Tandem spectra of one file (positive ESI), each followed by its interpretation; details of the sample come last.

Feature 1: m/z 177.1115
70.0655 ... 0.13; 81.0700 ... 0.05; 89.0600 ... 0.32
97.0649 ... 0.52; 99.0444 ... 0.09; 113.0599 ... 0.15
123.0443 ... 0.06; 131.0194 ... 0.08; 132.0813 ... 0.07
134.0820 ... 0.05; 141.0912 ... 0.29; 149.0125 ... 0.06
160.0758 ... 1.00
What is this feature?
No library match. No confident formula. Neutral losses: 2 H2O to 141.0912. Fragments with one fitting formula: 89.0600 C4H9O2+, 70.0655 C4H8N+. Commonly read as 89.0600 (polyethylene glycol unit), though other structures fit. RT = 29 s

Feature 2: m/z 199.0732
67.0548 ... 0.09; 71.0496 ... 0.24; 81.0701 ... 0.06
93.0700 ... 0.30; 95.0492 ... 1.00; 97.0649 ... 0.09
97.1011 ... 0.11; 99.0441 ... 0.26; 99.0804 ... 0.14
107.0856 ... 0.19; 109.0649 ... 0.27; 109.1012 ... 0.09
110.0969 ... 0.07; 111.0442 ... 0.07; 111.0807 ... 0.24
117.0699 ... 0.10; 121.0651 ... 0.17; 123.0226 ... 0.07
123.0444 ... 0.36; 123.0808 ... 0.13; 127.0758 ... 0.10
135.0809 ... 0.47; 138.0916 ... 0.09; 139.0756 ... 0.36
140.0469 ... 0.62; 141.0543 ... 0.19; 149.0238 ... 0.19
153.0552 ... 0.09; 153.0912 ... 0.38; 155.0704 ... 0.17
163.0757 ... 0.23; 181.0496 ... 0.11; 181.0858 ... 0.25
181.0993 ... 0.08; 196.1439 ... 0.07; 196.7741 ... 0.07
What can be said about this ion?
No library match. No confident formula. Fragments with one fitting formula: 155.0704 C8H11O3+, 153.0552 C8H9O3+, 135.0809 C9H11O+, 127.0758 C7H11O2+, 123.0808 C8H11O+, 123.0444 C7H7O2+, 121.0651 C8H9O+, 117.0699 C9H9+, 111.0807 C7H11O+, 111.0442 C6H7O2+, 110.0969 C7H12N+, 109.0649 C7H9O+, 107.0856 C8H11+, 99.0804 C6H11O+, 99.0441 C5H7O2+, 97.0649 C6H9O+, 95.0492 C6H7O+, 93.0700 C7H9+, 81.0701 C6H9+, 71.0496 C4H7O+. RT = 48 s

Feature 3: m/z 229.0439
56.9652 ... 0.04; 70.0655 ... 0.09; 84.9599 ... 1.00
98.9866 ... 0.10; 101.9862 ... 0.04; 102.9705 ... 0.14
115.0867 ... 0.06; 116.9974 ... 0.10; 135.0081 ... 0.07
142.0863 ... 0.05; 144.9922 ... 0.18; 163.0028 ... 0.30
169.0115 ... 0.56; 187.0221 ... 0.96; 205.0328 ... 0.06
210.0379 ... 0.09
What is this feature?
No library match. No confident formula. RT = 17 s

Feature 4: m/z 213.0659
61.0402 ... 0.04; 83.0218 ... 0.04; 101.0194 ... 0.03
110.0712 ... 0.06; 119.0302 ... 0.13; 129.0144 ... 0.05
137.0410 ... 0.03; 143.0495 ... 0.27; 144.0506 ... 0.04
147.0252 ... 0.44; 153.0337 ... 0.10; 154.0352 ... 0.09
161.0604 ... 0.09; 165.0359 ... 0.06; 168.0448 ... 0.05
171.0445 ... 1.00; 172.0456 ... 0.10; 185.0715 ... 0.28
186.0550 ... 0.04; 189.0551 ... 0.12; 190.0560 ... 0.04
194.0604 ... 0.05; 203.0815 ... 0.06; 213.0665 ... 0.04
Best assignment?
Ion formula probably C12H9N2O2+. The call may need more than this one scan. RT = 17 s.
Peak formulas, by exact mass: m/z 143.0495 C10H7O+; m/z 168.0448 C11H6NO+; m/z 171.0445 C11H7O2+; m/z 185.0715 C11H9N2O+; m/z 186.0550 C11H8NO2+; m/z 213.0665 C12H9N2O2+ precursor
Possible structures for C12H8N2O2 [M+H]+ (probability): 2-Amino-3H-phenoxazin-3-one, Nc1cc2nc3ccccc3oc-2cc1=O: 0.55; other: 0.45

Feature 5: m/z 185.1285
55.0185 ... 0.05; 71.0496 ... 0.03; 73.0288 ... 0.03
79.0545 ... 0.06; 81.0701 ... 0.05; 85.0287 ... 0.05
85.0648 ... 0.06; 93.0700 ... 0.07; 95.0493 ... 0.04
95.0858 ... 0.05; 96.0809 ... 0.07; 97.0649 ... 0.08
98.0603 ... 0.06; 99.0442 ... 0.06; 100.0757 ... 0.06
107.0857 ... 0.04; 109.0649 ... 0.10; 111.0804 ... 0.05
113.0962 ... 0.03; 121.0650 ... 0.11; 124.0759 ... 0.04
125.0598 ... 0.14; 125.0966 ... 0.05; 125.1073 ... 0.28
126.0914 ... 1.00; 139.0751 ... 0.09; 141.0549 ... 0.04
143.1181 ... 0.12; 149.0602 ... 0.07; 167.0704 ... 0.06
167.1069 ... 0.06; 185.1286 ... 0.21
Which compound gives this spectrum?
C9H17N2O2+; most likely C9H16N2O2 as [M+H]+. No structure assigned. This scan alone may not settle the call. RT = 32 s.
Peak formulas, by exact mass: m/z 55.0185 C3H3O+; m/z 79.0545 C6H7+; m/z 81.0701 C6H9+; m/z 85.0287 C4H5O2+; m/z 85.0648 C5H9O+; m/z 93.0700 C7H9+; m/z 95.0493 C6H7O+; m/z 95.0858 C7H11+; m/z 96.0809 C6H10N+; m/z 97.0649 C6H9O+; m/z 98.0603 C5H8NO+; m/z 99.0442 C5H7O2+; m/z 100.0757 C5H10NO+; m/z 109.0649 C7H9O+; m/z 111.0804 C7H11O+; m/z 121.0650 C8H9O+; m/z 124.0759 C7H10NO+; m/z 125.0598 C7H9O2+; m/z 125.0966 C8H13O+; m/z 125.1073 C7H13N2+; m/z 126.0914 C7H12NO+; m/z 139.0751 C8H11O2+; m/z 143.1181 C7H15N2O+; m/z 185.1286 C9H17N2O2+ precursor
Possible structures for C9H16N2O2 [M+H]+ (probability): N-[3-(2-oxopyrrolidin-1-yl)propyl]acetamide, CC(=O)NCCCN1CCCC1=O: 0.22; N-(4-acetamidobutyl)prop-2-enamide, C=CC(=O)NCCCCNC(C)=O (in silico): 0.03; other: 0.75

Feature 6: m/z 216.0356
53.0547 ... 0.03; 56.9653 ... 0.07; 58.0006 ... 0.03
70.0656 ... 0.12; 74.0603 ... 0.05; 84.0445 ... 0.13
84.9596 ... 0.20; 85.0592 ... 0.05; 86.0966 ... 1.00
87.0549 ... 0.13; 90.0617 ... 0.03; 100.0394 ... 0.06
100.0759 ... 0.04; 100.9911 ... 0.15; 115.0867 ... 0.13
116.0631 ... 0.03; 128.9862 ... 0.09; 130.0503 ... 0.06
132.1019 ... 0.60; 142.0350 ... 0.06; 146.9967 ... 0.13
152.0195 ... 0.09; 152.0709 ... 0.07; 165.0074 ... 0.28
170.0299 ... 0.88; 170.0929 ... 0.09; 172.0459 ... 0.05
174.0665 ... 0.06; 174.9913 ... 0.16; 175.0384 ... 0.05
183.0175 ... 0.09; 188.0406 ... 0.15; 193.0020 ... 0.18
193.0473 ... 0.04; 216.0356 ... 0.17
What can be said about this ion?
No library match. No confident formula. Neutral losses: CO to 188.0406, CH2O2 to 170.0299. RT = 20 s

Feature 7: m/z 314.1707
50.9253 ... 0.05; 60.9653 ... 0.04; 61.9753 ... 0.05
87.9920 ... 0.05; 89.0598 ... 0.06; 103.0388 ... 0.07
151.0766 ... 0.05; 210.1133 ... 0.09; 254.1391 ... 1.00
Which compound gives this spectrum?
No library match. Formula candidates: C14H24N3O5+ 0.19. Fragments with one fitting formula: 103.0388 C4H7O3+, 89.0598 C4H9O2+. RT = 33 s

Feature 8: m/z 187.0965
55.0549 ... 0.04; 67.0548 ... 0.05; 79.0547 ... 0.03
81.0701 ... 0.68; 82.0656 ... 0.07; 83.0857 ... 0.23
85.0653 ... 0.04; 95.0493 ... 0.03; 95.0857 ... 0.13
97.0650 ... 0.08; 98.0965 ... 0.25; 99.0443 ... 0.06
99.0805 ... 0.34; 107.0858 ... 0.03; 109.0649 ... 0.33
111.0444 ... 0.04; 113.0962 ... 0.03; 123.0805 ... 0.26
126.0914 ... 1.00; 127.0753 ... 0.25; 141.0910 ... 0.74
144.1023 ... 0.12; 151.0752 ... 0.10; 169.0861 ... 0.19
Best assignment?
C9H15O4+; most likely C9H14O4 as [M+H]+. No structure assigned. RT = 43 s.
Peak formulas, by exact mass: m/z 67.0548 C5H7+; m/z 81.0701 C6H9+; m/z 83.0857 C6H11+; m/z 85.0653 C5H9O+; m/z 95.0857 C7H11+; m/z 97.0650 C6H9O+; m/z 99.0443 C5H7O2+; m/z 99.0805 C6H11O+; m/z 109.0649 C7H9O+; m/z 123.0805 C8H11O+; m/z 127.0753 C7H11O2+; m/z 141.0910 C8H13O2+; m/z 151.0752 C9H11O2+; m/z 169.0861 C9H13O3+

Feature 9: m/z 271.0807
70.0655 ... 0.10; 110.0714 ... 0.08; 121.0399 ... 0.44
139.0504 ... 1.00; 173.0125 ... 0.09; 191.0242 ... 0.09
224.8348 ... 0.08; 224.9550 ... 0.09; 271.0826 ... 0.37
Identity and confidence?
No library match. No confident formula. Fragments with one fitting formula: 139.0504 C6H7N2O2+, 110.0714 C5H8N3+, 70.0655 C4H8N+. RT = 23 s

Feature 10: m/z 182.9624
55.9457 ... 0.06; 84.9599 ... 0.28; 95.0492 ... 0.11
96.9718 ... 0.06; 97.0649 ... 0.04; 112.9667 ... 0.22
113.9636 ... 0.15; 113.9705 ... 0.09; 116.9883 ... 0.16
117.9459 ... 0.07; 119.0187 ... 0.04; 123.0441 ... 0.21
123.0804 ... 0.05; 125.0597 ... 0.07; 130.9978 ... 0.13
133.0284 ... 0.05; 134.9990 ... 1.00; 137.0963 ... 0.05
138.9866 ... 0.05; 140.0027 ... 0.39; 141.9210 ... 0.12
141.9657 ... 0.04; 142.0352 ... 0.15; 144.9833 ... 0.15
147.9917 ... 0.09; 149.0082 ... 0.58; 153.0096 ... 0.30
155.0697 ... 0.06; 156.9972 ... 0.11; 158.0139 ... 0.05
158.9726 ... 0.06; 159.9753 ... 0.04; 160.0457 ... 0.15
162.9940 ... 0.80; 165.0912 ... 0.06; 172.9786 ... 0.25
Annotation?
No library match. No confident formula. RT = 13 s

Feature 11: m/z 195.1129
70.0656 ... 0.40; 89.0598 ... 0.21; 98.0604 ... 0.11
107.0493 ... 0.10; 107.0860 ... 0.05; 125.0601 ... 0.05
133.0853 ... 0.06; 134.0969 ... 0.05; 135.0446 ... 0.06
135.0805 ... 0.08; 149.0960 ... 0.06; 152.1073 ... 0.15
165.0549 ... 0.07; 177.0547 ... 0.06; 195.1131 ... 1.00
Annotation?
C10H15N2O2+; most likely C10H14N2O2 as [M+H]+. No structure assigned. RT = 49 s.
Peak formulas, by exact mass: m/z 70.0656 C4H8N+; m/z 98.0604 C5H8NO+; m/z 107.0493 C7H7O+; m/z 107.0860 C8H11+; m/z 125.0601 C7H9O2+; m/z 134.0969 C9H12N+; m/z 135.0446 C8H7O2+; m/z 135.0805 C9H11O+; m/z 152.1073 C9H14NO+; m/z 195.1131 C10H15N2O2+ precursor
Possible structures for C10H14N2O2 [M+H]+ (probability): O=C1C2CCCN2C(=O)C2CCCN12: 0.41; C=CCC1NC(=O)C2CCCN2C1=O: 0.06; other: 0.53

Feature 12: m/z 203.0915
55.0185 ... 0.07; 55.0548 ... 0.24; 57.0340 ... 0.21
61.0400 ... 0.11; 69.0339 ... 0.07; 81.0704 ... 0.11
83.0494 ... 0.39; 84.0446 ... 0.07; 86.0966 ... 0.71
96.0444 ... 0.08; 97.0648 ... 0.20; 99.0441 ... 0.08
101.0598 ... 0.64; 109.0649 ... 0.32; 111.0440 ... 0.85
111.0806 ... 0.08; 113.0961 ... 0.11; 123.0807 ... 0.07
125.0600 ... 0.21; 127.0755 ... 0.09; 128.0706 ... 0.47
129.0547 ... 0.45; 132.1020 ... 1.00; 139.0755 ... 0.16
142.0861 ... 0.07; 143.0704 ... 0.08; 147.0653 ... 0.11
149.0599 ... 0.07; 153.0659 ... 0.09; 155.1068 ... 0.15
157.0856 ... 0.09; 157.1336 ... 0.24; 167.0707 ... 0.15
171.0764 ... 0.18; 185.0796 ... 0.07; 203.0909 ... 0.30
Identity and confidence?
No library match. No confident formula. Neutral losses: 2 H2O to 167.0707, CH2O2 + H2O to 139.0755, C6H10O4 to 57.0340. Fragments with one fitting formula: 171.0764 C7H11N2O3+, 155.1068 C9H15O2+, 147.0653 C6H11O4+, 143.0704 C7H11O3+, 142.0861 C7H12NO2+, 139.0755 C8H11O2+, 129.0547 C6H9O3+, 128.0706 C6H10NO2+, 127.0755 C7H11O2+, 125.0600 C7H9O2+, 123.0807 C8H11O+, 113.0961 C7H13O+, 111.0806 C7H11O+, 111.0440 C6H7O2+, 109.0649 C7H9O+, 101.0598 C5H9O2+, 99.0441 C5H7O2+, 97.0648 C6H9O+, 96.0444 C5H6NO+, 84.0446 C4H6NO+, 83.0494 C5H7O+, 81.0704 C6H9+, 69.0339 C4H5O+, 57.0340 C3H5O+. RT = 33 s

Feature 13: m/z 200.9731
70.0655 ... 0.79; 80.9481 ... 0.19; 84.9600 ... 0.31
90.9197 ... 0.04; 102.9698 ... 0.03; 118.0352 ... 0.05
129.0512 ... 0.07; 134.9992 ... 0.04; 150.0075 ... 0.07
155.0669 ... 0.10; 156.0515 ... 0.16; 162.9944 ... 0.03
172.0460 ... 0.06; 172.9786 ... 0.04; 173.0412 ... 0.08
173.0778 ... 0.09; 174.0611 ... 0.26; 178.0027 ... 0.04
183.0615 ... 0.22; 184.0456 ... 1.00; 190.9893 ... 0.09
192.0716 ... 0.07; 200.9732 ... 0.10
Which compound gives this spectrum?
Probably not a sample metabolite as such: calcium adduct ion, CaC8H3NO3+. RT = 14 s

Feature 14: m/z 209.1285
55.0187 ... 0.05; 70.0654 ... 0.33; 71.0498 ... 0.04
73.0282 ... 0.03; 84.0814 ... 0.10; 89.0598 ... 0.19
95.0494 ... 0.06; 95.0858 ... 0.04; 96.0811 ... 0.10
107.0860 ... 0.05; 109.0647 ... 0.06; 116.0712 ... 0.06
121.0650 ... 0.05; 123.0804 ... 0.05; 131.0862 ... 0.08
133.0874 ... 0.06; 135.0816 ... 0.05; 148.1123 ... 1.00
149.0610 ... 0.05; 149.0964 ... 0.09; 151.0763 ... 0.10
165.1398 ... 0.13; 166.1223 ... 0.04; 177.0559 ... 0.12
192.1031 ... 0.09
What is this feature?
Ion formula probably C11H17N2O2+. The call may need more than this one scan. RT = 53 s.
Peak formulas, by exact mass: m/z 55.0187 C3H3O+; m/z 70.0654 C4H8N+; m/z 84.0814 C5H10N+; m/z 95.0494 C6H7O+; m/z 96.0811 C6H10N+; m/z 107.0860 C8H11+; m/z 109.0647 C7H9O+; m/z 116.0712 C5H10NO2+; m/z 121.0650 C8H9O+; m/z 123.0804 C8H11O+; m/z 131.0862 C10H11+; m/z 148.1123 C10H14N+; m/z 149.0964 C10H13O+; m/z 151.0763 C9H11O2+; m/z 166.1223 C10H16NO+; m/z 192.1031 C11H14NO2+

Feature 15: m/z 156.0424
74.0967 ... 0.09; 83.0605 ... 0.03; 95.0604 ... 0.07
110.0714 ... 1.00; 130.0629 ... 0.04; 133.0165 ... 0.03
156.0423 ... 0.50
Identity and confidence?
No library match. No confident formula. RT = 15 s

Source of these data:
Source: Homo sapiens
Instrument: Q Exactive
Material: skin swab
Data set: Pharm vs Control Skin study
Tags: Skin, Metabolomics, Drugs
